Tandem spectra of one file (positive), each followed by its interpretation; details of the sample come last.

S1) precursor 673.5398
LARGE [> 20 %]: 357.278 [C24H37O2+],355.262 [C24H35O2+],358.279,309.255 [C23H33+]
SMALL [≤ 20 %]: 337.252 [C24H33O+],147.115,261.186,356.266,149.131 [C11H17+],163.147 [C12H19+]
ID: [M+H]+ of C42H72O6; a weak lead is CCCCCCCCC=CCCCCCCCC(=O)OC1CCC2(C)C(C1)CC(O)C1C2CC(O)C2(C)C(C(C)CCC(=O)O)CCC12 or something close to it. This scan alone may not settle the call. Confidence 0.69. It comes off at 13.8 min.

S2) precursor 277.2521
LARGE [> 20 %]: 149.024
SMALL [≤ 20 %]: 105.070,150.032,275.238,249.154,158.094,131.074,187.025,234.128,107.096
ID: C19H33O+; most likely C19H32O as [M+H]+. No structure assigned. Some main peaks are unassigned, so the spectrum may be mixed. It comes off at 12.0 min.

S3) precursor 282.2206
LARGE [> 20 %]: 134.096 [C9H12N+],282.221 [C20H28N+ precursor],210.127 [C15H16N+ (C5H12 lost)],211.135 [C15H17N+•]
SMALL [≤ 20 %]: 173.125,240.033,189.159,165.125,135.099,149.021
ID: [M+H]+ of C20H27N; a weak lead is DBDPA, CC(C)(C)c1ccc(Nc2ccc(C(C)(C)C)cc2)cc1 or something close to it. Confidence 0.58. It comes off at 12.3 min.
Candidates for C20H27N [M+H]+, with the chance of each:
N-phenyl-4-(2,4,4-trimethylpentan-2-yl)aniline, CC(C)(C)CC(C)(C)c1ccc(Nc2ccccc2)cc1 0.30
DBDPA, CC(C)(C)c1ccc(Nc2ccc(C(C)(C)C)cc2)cc1 0.30
not listed 0.40

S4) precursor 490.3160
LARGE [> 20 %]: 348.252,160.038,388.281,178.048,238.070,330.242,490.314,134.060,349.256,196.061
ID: No confident match or formula. It comes off at 11.9 min.

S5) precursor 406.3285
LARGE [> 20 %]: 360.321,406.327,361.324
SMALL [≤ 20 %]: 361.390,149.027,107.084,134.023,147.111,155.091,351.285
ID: Losses from the precursor: CH2O2 to 360.321. It comes off at 12.6 min.

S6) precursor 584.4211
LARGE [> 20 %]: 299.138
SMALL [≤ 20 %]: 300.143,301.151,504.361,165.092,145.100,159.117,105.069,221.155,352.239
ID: By mass alone: 159.117 C12H15+, 145.100 C11H13+, 105.069 C8H9+. It comes off at 13.1 min.

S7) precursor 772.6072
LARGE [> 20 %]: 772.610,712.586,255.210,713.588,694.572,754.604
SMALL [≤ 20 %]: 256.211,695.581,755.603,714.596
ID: Losses from the precursor: C2H4O2 to 712.586. It comes off at 12.1 min.

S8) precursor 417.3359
LARGE [> 20 %]: 273.221 [C19H29O+],161.132 [C12H17+],255.209 [C19H27+],151.075 [C9H11O2+],274.223
SMALL [≤ 20 %]: 147.116 [C11H15+],173.132 [C13H17+],162.136,159.116 [C12H15+],119.086 [C9H11+]
ID: Likely Tigogenin, CC1CCC2(OC1)OC1CC3C4CCC5CC(O)CCC5(C)C4CCC3(C)C1C2C or a close isomer (C27H44O3, [M+H]+). Likely class: Prenol lipids. Confidence 0.73. It comes off at 12.7 min.
Candidates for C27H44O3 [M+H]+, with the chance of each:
Tigogenin, CC1CCC2(OC1)OC1CC3C4CCC5CC(O)CCC5(C)C4CCC3(C)C1C2C 0.37
CC1CCC2(OC1)OC1CC3C4CCC5CCC(O)CC5(C)C4CCC3(C)C1C2C 0.21
CC1CCC2(OC1)OC1CC3C4CCC5CCCCC5(C)C4CC(O)C3(C)C1C2C 0.07
CC1=C(CCC(C)CO)OC2CC3C4CCC5CC(O)CCC5(C)C4CCC3(C)C12 0.06
not listed 0.29

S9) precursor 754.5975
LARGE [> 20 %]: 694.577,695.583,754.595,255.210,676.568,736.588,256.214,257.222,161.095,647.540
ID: Losses from the precursor: H2O to 736.588, C2H4O2 to 694.577. It comes off at 13.5 min.

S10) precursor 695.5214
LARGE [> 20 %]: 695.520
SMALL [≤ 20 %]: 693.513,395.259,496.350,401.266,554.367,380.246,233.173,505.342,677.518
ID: The ion is C42H72NaO6+. Another ion of the same compound would help confirm this. It comes off at 13.9 min.

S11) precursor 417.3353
LARGE [> 20 %]: 151.075 [C9H11O2+],161.132 [C12H17+],273.221 [C19H29O+],191.105 [C12H15O2+],255.209 [C19H27+],152.077
SMALL [≤ 20 %]: 147.116 [C11H15+],177.090 [C11H13O2+],163.111 [C11H15O+],274.224
ID: The ion is C27H45O3+. This scan alone may not settle the call. Confidence 0.98. It comes off at 12.7 min.
Candidates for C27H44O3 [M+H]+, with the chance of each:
Tigogenin, CC1CCC2(OC1)OC1CC3C4CCC5CC(O)CCC5(C)C4CCC3(C)C1C2C 0.24
CC1=C(CCC(C)CO)OC2CC3C4CCC5CC(O)CCC5(C)C4CCC3(C)C12 0.16
CC1CCC2(OC1)OC1CC3C4CCC5CCC(O)CC5(C)C4CCC3(C)C1C2C 0.06
CC1CCC2(OC1)OC1CC3C4CCC5CCCCC5(C)C4CC(O)C3(C)C1C2C 0.06
CC1COC2(CC3C(CC4C5CCC6CC(O)CCC6(C)C5CCC34C)O2)C(C)C1 0.04
not listed 0.44

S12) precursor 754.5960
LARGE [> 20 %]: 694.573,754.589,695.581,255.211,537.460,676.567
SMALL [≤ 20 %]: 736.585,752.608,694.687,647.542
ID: Losses from the precursor: H2O to 736.585, C2H4O2 to 694.573. It comes off at 13.4 min.

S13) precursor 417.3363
LARGE [> 20 %]: 151.075 [C9H11O2+],161.132 [C12H17+],191.106 [C12H15O2+],273.220 [C19H29O+],255.211 [C19H27+]
SMALL [≤ 20 %]: 152.080,123.081 [C8H11O+],402.299,274.223,192.108
ID: The ion is C27H45O3+. This scan alone may not settle the call. Confidence 0.93. It comes off at 12.7 min.
Candidates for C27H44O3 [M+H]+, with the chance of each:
Tigogenin, CC1CCC2(OC1)OC1CC3C4CCC5CC(O)CCC5(C)C4CCC3(C)C1C2C 0.21
CC1=C(CCC(C)CO)OC2CC3C4CCC5CC(O)CCC5(C)C4CCC3(C)C12 0.15
CC1CCC2(OC1)OC1CC3C4CCC5CCC(O)CC5(C)C4CCC3(C)C1C2C 0.06
CC1CCC2(OC1)OC1CC3C4CCC5CCCCC5(C)C4CC(O)C3(C)C1C2C 0.05
CC1COC2(CC3C(CC4C5CCC6CC(O)CCC6(C)C5CCC34C)O2)C(C)C1 0.03
not listed 0.50

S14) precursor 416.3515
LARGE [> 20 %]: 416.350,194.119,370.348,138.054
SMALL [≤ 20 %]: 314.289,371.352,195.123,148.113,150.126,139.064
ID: Best ion formula, uncertain: C27H46NO2+. It comes off at 13.6 min.

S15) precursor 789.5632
LARGE [> 20 %]: 789.563 [C48H78NaO7+ precursor]
SMALL [≤ 20 %]: 415.283 [C26H39O4+],397.269 [C24H38NaO3+],416.280,357.276,358.281,433.294 [C26H41O5+],398.272,787.541,415.359
ID: Best ion formula, uncertain: C48H78NaO7+. Likely class: Steroids and steroid derivatives. Confidence 0.59. It comes off at 13.2 min.
Candidates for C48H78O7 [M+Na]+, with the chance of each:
CC(CCC(=O)OC1CCC2(C)C(CCC3C2CC(O)C2(C)C(C(C)CCC(=O)O)CCC32)C1)C1CCC2C3CCC4CC(O)CCC4(C)C3CC(O)C12C 0.05
CC(CCC(=O)O)C1CCC2C3C(O)CC4CC(OC(=O)CCC(C)C5CCC6C7CCC8CC(O)CCC8(C)C7CC(O)C56C)CCC4(C)C3CCC12C 0.04
CC(CCC(=O)OC1CCC2(C)C(C1)CC(O)C1C2CCC2(C)C(C(C)CCC(=O)O)CCC12)C1CCC2C3C(O)CC4CC(O)CCC4(C)C3CCC12C 0.04
not listed 0.87

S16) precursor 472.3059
LARGE [> 20 %]: 196.059 [C9H10NO4+],178.049 [C9H8NO3+],160.039 [C9H6NO2+]
SMALL [≤ 20 %]: 178.079,134.059 [C8H8NO+],107.088,132.046,161.044,153.044,337.197
ID: Best ion formula, uncertain: C28H42NO5+. Confidence 0.79. It comes off at 11.7 min.

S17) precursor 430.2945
LARGE [> 20 %]: 330.241 [C21H32NO2+],348.251 [C21H34NO3+ (C5H6O lost)],349.259 [C21H35NO3+•],277.258,136.038
SMALL [≤ 20 %]: 331.243,148.038 [C8H6NO2+],160.039 [C9H6NO2+],133.098,91.052
ID: Best ion formula, uncertain: C26H40NO4+. Confidence 0.89. It comes off at 12.6 min.

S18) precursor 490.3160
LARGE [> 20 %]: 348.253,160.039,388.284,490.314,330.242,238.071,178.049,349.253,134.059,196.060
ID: Candidate ion formulas, none certain: C28H44NO6+ (89% of fragment height). Assuming C28H44NO6+: fragment formulas: 388.284 C24H38NO3+, 348.253 C21H34NO3+, 330.242 C21H32NO2+, 238.071 C11H12NO5+, 196.060 C9H10NO4+, 178.049 C9H8NO3+, 160.039 C9H6NO2+, 134.059 C8H8NO+. It comes off at 11.9 min.

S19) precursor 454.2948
LARGE [> 20 %]: 372.252 [C23H34NO3+ (C5H6O lost)],354.242 [C23H32NO2+],373.256,154.049 [C7H8NO3+],242.117 [C15H16NO2+]
SMALL [≤ 20 %]: 355.243,260.126 [C15H18NO3+],136.039 [C7H6NO2+],171.116 [C13H15+],135.118
ID: Best ion formula, uncertain: C28H40NO4+. Confidence 0.58. It comes off at 12.2 min.

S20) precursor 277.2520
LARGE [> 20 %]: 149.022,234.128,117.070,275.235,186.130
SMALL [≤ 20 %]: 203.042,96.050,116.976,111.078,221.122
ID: Best ion formula, uncertain: C19H33O+. Some main peaks are unassigned, so the spectrum may be mixed. It comes off at 12.1 min.

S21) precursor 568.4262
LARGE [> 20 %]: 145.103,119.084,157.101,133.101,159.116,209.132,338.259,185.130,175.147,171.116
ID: By mass alone: 171.116 C13H15+, 159.116 C12H15+, 157.101 C12H13+, 133.101 C10H13+. It comes off at 13.4 min.

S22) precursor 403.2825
LARGE [> 20 %]: 403.282 [C25H39O4+ precursor],171.137 [C10H19O2+]
SMALL [≤ 20 %]: 133.064 [C9H9O+],337.219,125.020,301.244,109.063,357.223,126.102,355.190
ID: Best ion formula, uncertain: C25H39O4+. This scan alone may not settle the call. Confidence 0.78. It comes off at 11.9 min.

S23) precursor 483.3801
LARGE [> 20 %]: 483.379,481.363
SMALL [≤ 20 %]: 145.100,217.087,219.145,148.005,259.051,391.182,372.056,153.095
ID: Best ion formula, uncertain: C30H52NaO3+. It comes off at 12.2 min.

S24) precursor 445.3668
LARGE [> 20 %]: 165.090 [C10H13O2+]
SMALL [≤ 20 %]: 166.094,163.110 [C11H15O+],205.121 [C13H17O2+],164.081,189.092,191.105 [C12H15O2+],175.110,137.097 [C9H13O+],164.117
ID: C29H49O3+; most likely C29H48O3 as [M+H]+. No structure assigned. This scan alone may not settle the call. Confidence 0.75. It comes off at 13.2 min.

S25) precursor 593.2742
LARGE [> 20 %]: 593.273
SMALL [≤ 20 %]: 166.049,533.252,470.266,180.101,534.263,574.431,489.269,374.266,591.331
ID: Best ion formula, uncertain: C35H37N4O5+. It comes off at 12.1 min.

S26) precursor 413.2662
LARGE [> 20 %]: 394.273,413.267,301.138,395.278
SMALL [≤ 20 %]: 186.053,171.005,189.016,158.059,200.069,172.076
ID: The ion is C24H38NaO4+. This scan alone may not settle the call. It comes off at 13.4 min.

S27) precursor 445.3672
LARGE [> 20 %]: 165.090 [C10H13O2+],428.362 [C29H48O2+•],166.096
SMALL [≤ 20 %]: 205.122 [C13H17O2+],191.106 [C12H15O2+],177.090 [C11H13O2+],164.084,137.097 [C9H13O+],149.096 [C10H13O+],427.353
ID: Best ion formula, uncertain: C29H49O3+. Likely class: Prenol lipids. Confidence 0.72. It comes off at 13.1 min.
Candidates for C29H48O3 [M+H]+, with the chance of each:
Cc1c(C)c2c(c(C)c1O)CC(=O)C(C)(CCCC(C)CCCC(C)CCCC(C)C)O2 0.07
Cc1c(C)c2c(c(C)c1O)CCC(C)(CCCC(C)CCCC(C)CCCC1(C)CO1)O2 (in silico) 0.06
Cc1c(C)c2c(c(C)c1O)CCC(C)(CCCC(C)CCCC(C)CCCC(C)C=O)O2 (in silico) 0.05
not listed 0.82

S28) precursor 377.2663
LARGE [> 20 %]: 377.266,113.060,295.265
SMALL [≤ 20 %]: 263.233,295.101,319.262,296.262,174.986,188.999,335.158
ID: No annotation. It comes off at 12.0 min.

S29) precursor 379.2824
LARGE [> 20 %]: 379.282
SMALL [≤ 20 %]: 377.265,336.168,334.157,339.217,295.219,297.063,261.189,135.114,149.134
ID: Best ion formula, uncertain: C23H39O4+. This scan alone may not settle the call. It comes off at 11.8 min.

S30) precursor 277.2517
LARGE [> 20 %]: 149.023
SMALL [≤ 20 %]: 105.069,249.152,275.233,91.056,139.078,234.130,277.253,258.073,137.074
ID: Best ion formula, uncertain: C19H33O+. This scan alone may not settle the call. Some main peaks are unassigned, so the spectrum may be mixed. It comes off at 12.0 min.

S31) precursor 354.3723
LARGE [> 20 %]: 354.372 [C23H48NO+ precursor],284.294 [C18H38NO+ (C5H10 lost)]
SMALL [≤ 20 %]: 285.298,102.091 [C5H12NO+],230.131,144.140,227.148,139.113,211.146,313.317
ID: C23H48NO+; most likely C23H47NO as [M+H]+. No structure assigned. Confidence 0.79. It comes off at 13.8 min.
Candidates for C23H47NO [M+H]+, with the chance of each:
N-(3-methylbutyl)octadecanamide, CCCCCCCCCCCCCCCCCC(=O)NCCC(C)C 0.04
amylamine-C18:0, CCCCCCCCCCCCCCCCCC(=O)NCCCCC 0.04
N-undecyldodecanamide, CCCCCCCCCCCNC(=O)CCCCCCCCCCC 0.04
not listed 0.88

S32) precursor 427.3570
LARGE [> 20 %]: 165.091 [C10H13O2+],205.123
SMALL [≤ 20 %]: 177.092,191.107 [C12H15O2+],166.093,149.096 [C10H13O+],163.111 [C11H15O+],203.106 [C13H15O2+],137.096 [C9H13O+],189.088
ID: The ion is C29H47O2+. This scan alone may not settle the call. Confidence 0.96. It comes off at 12.1 min.

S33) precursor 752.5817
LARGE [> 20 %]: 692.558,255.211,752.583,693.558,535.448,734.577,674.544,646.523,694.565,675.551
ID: Losses from the precursor: C2H4O2 to 692.558. It comes off at 13.0 min.

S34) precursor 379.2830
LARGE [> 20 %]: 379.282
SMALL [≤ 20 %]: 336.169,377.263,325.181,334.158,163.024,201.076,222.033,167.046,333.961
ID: Best ion formula, uncertain: C23H39O4+. This scan alone may not settle the call. It comes off at 11.8 min.

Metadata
The study covers: Homo sapiens, Rattus norvegicus
MS platform: maXis
Preparation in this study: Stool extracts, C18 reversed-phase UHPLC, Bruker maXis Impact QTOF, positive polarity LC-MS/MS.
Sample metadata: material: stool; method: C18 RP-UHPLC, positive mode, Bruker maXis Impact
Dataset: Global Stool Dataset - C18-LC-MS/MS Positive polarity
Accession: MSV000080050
